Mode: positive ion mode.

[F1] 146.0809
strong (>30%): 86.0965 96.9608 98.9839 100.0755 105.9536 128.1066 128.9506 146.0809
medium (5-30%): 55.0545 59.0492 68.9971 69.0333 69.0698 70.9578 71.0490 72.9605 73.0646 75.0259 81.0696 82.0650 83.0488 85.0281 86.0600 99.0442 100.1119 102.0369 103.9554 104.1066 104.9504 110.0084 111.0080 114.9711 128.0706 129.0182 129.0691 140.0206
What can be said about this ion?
Likely formula C6H11NO3 ([M+H]+, ion C6H12NO3+). Some main peaks are unassigned, so the spectrum may be mixed. RT 125 s.

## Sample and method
The study covers: Aspergillaceae sp., Meruliaceae sp.
Instrument: Q Exactive Plus
Extract: ethanol swab extract
Method: reverse phase LC-MS/MS, Q Exactive Plus
Material: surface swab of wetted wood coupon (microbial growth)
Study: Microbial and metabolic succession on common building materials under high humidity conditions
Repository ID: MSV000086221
